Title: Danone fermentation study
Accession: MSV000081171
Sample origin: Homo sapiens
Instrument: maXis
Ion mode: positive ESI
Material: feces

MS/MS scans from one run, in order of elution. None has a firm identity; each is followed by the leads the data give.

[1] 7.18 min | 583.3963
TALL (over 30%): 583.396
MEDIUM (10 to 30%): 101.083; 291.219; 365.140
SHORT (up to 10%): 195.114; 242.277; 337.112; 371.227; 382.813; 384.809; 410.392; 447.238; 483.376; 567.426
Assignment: Ion formula probably C34H56NaO6+. Another ion of the same compound would help confirm this.

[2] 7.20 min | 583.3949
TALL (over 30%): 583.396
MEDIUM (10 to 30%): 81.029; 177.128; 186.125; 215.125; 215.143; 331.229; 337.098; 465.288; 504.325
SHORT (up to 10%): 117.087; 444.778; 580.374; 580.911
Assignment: Ion formula probably C34H56NaO6+. Another ion of the same compound would help confirm this.

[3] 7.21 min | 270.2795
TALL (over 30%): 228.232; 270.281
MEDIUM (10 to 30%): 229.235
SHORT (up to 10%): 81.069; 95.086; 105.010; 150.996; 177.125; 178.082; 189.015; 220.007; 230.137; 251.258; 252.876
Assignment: Losses from the precursor: C3H6 to 228.232. Candidate ion formulas, none certain: C17H36NO+ 0.23. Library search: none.

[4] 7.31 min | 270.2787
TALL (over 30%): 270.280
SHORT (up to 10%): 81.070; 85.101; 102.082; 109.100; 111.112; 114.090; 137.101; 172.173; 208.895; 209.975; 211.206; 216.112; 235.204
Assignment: The ion is C17H36NO+. This scan alone may not settle the call.

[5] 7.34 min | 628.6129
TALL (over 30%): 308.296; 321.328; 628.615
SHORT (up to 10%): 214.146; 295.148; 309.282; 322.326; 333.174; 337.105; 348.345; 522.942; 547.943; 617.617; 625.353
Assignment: Likely formula C41H78N3O ([M]+, ion C41H78N3O+).

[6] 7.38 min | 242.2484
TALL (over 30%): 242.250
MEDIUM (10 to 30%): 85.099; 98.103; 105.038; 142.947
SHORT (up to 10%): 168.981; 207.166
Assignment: Ion formula probably C15H32NO+. This scan alone may not settle the call.

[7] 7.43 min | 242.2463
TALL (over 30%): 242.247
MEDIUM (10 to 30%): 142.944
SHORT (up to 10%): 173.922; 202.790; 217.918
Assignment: Ion formula probably C15H32NO+. This scan alone may not settle the call.

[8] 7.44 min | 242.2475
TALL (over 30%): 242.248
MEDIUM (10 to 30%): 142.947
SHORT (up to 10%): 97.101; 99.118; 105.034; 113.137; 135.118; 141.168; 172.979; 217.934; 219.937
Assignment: Ion formula probably C15H32NO+. This scan alone may not settle the call.

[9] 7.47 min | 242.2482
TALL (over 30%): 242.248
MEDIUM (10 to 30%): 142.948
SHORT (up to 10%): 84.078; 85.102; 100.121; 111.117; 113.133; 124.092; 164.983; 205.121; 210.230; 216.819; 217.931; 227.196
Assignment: The ion is C15H32NO+. This scan alone may not settle the call.

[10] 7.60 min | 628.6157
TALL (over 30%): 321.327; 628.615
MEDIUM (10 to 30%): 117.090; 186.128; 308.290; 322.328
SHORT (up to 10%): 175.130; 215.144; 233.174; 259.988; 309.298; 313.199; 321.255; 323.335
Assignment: Likely formula C41H78N3O ([M]+, ion C41H78N3O+). Confidence 0.75.
Assigned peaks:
628.615: C41H78N3O+ (precursor)
321.327: C21H41N2+
186.128: C13H16N+
Candidates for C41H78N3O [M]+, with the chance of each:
CCCCCCCCC=CCCCCCCCC(=O)NCC[N+]1(C)CCN=C1CCCCCCCC=CCCCCCCCC (48%)
CCCCCCCCCCCCCCCC=CC(=O)NCC[N+]1(C)CCN=C1C=CCCCCCCCCCCCCCCC (7%)
not listed (45%)

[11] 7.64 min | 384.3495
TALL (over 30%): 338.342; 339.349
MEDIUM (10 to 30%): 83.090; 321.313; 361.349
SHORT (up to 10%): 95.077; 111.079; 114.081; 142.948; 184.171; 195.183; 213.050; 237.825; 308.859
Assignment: The ion is C23H46NO3+. This scan alone may not settle the call. Confidence 0.97.
Assigned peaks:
338.342: C22H44NO+ loss of CH2O2

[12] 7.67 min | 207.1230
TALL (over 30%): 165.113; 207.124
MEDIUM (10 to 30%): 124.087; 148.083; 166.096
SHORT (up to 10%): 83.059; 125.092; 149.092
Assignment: Ion formula probably C10H15N4O+. This scan alone may not settle the call. Confidence 0.87.
Assigned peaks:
207.124: C10H15N4O+ (precursor)
165.113: C8H13N4+ loss of C2H2O
124.087: C6H10N3+ loss of C4H5NO

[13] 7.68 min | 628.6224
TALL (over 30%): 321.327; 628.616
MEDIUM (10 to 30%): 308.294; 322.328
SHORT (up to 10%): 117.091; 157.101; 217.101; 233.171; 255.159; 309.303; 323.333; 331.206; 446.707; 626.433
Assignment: By mass alone: 157.101 C12H13+, 117.091 C6H13O2+. No formula scored well. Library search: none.

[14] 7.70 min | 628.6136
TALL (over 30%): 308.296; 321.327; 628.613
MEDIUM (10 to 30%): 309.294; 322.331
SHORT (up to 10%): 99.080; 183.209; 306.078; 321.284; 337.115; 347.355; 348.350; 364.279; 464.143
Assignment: [M]+ of C41H78N3O; a weak lead is CCCCCCCCC=CCCCCCCCC(=O)NCC[N+]1(C)CCN=C1CCCCCCCC=CCCCCCCCC or something close to it. Confidence 0.51.
Assigned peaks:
628.613: C41H78N3O+ (precursor)
321.327: C21H41N2+
308.296: C20H38NO+
99.080: C6H11O+
Candidates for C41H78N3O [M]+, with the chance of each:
CCCCCCCCC=CCCCCCCCC(=O)NCC[N+]1(C)CCN=C1CCCCCCCC=CCCCCCCCC (40%)
not listed (60%)

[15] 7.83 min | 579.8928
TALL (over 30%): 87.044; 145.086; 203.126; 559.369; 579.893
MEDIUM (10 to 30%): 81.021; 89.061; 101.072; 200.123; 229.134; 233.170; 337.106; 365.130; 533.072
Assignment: By mass alone: 145.086 C7H13O3+, 87.044 C4H7O2+. No formula scored well. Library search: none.
